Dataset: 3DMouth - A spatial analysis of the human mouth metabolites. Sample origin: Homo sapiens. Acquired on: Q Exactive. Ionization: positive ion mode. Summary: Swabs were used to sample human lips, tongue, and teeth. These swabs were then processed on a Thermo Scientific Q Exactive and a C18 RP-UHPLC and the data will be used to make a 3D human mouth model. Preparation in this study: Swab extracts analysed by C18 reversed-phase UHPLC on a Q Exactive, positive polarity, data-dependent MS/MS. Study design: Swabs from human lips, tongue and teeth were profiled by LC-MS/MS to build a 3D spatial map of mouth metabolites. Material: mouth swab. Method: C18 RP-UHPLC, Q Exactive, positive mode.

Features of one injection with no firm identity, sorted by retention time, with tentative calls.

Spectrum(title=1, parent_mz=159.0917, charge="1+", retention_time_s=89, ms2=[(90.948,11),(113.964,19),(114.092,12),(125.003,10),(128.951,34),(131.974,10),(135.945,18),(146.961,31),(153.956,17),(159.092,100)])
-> Ion formula probably C10H11N2+. Possibly formed in the source. Much of the strong signal is not assigned to this ion.

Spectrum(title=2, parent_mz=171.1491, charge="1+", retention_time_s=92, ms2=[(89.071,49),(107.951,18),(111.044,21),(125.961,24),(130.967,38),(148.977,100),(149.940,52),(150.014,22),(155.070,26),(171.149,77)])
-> Ion formula probably C9H19N2O+. This spectrum alone may not be enough to confirm it. Much of the strong signal is not assigned to this ion.

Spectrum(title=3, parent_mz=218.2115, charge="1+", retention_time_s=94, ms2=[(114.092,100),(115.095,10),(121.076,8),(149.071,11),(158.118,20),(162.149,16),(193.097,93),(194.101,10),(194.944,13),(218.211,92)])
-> Ion formula probably C12H28NO2+.

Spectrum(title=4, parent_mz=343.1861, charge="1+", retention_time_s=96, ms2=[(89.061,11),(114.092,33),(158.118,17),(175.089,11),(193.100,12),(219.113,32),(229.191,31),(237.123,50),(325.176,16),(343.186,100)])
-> Losses from the precursor: H2O to 325.176. Tentative formulas, best first: C16H27N2O6+ (59% of fragment height). Top candidate: [M+H]+ of C16H26N2O6. If C16H27N2O6+: fragment formulas: 325.176 C16H25N2O5+, 237.123 C12H17N2O3+, 229.191 C12H25N2O2+, 158.118 C8H16NO2+, 114.092 C6H12NO+.

Spectrum(title=5, parent_mz=360.2857, charge="1+", retention_time_s=97, ms2=[(85.029,3),(114.092,100,"C6H12NO+"),(115.095,9),(145.049,3),(158.118,9,"C8H16NO2+"),(229.191,12,"C12H25N2O2+"),(360.286,12,"C18H38N3O4+ (precursor)")])
-> Ion formula probably C18H38N3O4+. Confidence 0.53.

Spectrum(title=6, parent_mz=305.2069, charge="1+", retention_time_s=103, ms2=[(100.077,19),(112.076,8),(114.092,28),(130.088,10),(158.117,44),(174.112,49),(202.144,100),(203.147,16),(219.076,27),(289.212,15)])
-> Tentative formulas, best first: C14H29N2O5+ (50% of fragment height).

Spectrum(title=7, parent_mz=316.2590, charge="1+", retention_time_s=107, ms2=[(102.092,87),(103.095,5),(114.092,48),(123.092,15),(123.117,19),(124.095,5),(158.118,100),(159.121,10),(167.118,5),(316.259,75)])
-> Small ions: 123.117 C9H15+, 102.092 C5H12NO+. Tentative formulas, best first: C16H34N3O3+ (75% of fragment height).

Spectrum(title=8, parent_mz=437.2760, charge="1+", retention_time_s=110, ms2=[(114.092,26,"C6H12NO+"),(158.118,54,"C8H16NO2+"),(159.121,6),(193.097,100,"C10H13N2O2+"),(194.101,11),(245.186,9,"C12H25N2O3+"),(437.276,23,"C22H37N4O5+ (precursor)")])
-> Ion formula probably C22H37N4O5+. Confidence 0.61.

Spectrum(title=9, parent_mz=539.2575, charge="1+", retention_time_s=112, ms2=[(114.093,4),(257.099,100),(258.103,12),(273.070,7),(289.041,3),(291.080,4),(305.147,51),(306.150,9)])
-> Tentative formulas, best first: C30H39N2O5S+ (90% of fragment height).

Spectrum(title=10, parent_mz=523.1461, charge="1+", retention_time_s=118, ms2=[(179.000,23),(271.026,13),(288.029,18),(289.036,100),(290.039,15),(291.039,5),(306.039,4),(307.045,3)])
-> No annotation.

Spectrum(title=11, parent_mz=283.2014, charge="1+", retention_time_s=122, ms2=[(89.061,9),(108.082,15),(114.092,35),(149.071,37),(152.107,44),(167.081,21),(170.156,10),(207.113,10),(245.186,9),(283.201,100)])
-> Tentative formulas, best first: C15H27N2O3+ (48% of fragment height).

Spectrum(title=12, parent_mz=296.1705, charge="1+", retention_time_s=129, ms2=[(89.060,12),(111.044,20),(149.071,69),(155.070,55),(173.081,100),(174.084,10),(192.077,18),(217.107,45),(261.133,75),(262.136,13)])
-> The ion is C12H26NO7+.

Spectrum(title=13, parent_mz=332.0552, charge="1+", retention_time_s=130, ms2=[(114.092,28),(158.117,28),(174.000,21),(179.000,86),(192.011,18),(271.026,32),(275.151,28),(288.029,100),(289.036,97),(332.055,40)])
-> Probably not a sample metabolite as such: iron adduct ion, FeC12H20O7+. Confidence 0.80.

Spectrum(title=14, parent_mz=270.2902, charge="1+", retention_time_s=130, ms2=[(114.092,5),(114.128,3),(123.092,12),(156.175,100,"C10H22N+"),(157.178,13)])
-> Ion formula probably C16H36N3+. Confidence 0.61.

Spectrum(title=15, parent_mz=385.2332, charge="1+", retention_time_s=134, ms2=[(88.076,8,"C4H10NO+"),(89.060,7,"C4H9O2+"),(102.092,18,"C5H12NO+"),(114.092,100,"C6H12NO+"),(121.065,7,"C8H9O+"),(139.075,32,"C8H11O2+"),(229.155,12,"C11H21N2O3+"),(247.165,7,"C11H23N2O4+"),(339.227,7,"C18H31N2O4+ (loss of CH2O2)"),(385.233,100,"C19H33N2O6+ (precursor)")])
-> Ion C19H33N2O6+, likely [M+H]+ of C19H32N2O6; structure open. This scan alone may not settle the call. Confidence 0.74.

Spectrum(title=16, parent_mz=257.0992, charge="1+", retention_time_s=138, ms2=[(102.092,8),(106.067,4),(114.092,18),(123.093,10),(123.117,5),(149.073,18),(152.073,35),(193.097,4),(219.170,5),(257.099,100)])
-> The ion is C10H18NaO6+. This ion alone may not settle the call.

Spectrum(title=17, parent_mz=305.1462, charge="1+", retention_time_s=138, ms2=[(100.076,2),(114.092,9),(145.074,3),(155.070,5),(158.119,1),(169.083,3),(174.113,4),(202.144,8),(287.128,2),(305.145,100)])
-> Small ions: 100.076 C5H10NO+.

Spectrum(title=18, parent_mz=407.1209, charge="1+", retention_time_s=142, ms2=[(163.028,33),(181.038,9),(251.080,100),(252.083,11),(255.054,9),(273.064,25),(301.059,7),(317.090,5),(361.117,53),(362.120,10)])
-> Reads as metal adduct ion. Confidence 0.69.

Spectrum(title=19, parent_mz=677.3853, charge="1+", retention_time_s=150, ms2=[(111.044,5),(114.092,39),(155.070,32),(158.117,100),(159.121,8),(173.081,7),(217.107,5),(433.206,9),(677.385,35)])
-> Tentative formulas, best first: C32H57N2O13+ (86% of fragment height).

Spectrum(title=20, parent_mz=251.1502, charge="1+", retention_time_s=154, ms2=[(75.100,31),(100.076,88,"C5H10NO+"),(114.092,39,"C6H12NO+"),(149.071,11,"C8H9N2O+"),(173.081,10),(192.077,10,"C9H10N3O2+ (loss of C3H9N)"),(217.107,16),(234.124,56,"C12H16N3O2+ (loss of NH3)"),(235.127,8),(251.150,100,"C12H19N4O2+ (precursor)")])
-> Ion C12H19N4O2+, likely [M+H]+ of C12H18N4O2; structure open. Class: Benzene and substituted derivatives. This scan alone may not settle the call. Confidence 0.92.

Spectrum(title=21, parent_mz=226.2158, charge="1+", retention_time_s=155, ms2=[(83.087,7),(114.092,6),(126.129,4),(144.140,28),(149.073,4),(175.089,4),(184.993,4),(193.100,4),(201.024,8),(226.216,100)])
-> Ion formula probably C14H28NO+. This scan alone may not settle the call.

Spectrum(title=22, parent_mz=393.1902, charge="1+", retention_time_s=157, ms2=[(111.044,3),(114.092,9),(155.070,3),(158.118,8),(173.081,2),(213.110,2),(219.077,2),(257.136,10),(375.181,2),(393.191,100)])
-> Ion formula probably C16H34KO8+. This ion alone may not settle the call.

Spectrum(title=23, parent_mz=423.2099, charge="1+", retention_time_s=160, ms2=[(114.092,5,"C6H12NO+"),(158.118,3,"C8H16NO2+"),(257.136,2),(275.146,13,"C11H24NaO6+"),(276.150,2),(277.121,1),(293.140,1,"C16H21O5+"),(303.095,4),(319.121,1),(423.210,100,"C19H32N2NaO7+ (precursor)")])
-> Ion C19H32N2NaO7+, likely [M+Na]+ of C19H32N2O7; structure open. This ion alone may not settle the call. Confidence 0.85.

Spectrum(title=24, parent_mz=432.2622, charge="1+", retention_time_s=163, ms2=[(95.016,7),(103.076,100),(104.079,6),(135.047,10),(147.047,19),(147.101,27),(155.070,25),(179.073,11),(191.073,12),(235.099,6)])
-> Small ions: 103.076 C5H11O2+.

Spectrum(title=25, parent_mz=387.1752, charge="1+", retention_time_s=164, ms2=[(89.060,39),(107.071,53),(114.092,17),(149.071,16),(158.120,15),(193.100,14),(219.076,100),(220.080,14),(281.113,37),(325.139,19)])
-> Ion formula probably C17H27N2O8+.

Spectrum(title=26, parent_mz=652.4118, charge="1+", retention_time_s=166, ms2=[(87.045,13,"C4H7O2+"),(89.060,100,"C4H9O2+"),(90.063,4),(114.092,5),(131.070,4),(133.086,65,"C6H13O3+"),(134.089,5),(177.112,19,"C8H17O4+"),(635.387,4,"C28H59O15+ (loss of NH3)")])
-> Ion formula probably C28H62NO15+. Class: Organooxygen compounds. Confidence 0.90.

Spectrum(title=27, parent_mz=427.2072, charge="1+", retention_time_s=171, ms2=[(111.044,27,"C6H7O2+"),(149.071,33,"C8H9N2O+"),(155.070,67),(173.081,80,"C8H13O4+"),(175.087,34,"C10H11N2O+"),(193.097,100,"C10H13N2O2+"),(217.107,78,"C10H17O5+"),(237.123,20,"C12H17N2O3+"),(261.133,47,"C12H21O6+"),(409.197,13,"C20H29N2O7+ (loss of H2O)")])
-> Ion C20H31N2O8+, likely [M+H]+ of C20H30N2O8; structure open. Confidence 0.88.

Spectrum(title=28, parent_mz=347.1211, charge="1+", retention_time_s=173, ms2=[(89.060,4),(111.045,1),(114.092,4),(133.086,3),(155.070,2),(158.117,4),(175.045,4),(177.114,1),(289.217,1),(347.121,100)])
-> Small ions: 89.060 C4H9O2+. Often a marker: 89.060 (polyethylene glycol unit); isomers are possible. Tentative formulas, best first: C15H18F3N2O4+ (87% of fragment height).

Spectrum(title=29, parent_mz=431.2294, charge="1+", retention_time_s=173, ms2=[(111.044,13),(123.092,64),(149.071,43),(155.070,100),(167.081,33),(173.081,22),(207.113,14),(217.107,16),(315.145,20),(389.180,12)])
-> Small ions: 123.092 C7H11N2+. Tentative formulas, best first: C22H31N4O5+ (87% of fragment height).

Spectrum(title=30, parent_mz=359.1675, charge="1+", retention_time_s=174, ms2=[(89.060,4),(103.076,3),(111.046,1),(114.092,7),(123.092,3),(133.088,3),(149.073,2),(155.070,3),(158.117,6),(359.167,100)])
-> Small ions: 123.092 C7H11N2+, 103.076 C5H11O2+, 89.060 C4H9O2+. Often a marker: 89.060 (polyethylene glycol unit); isomers are possible.
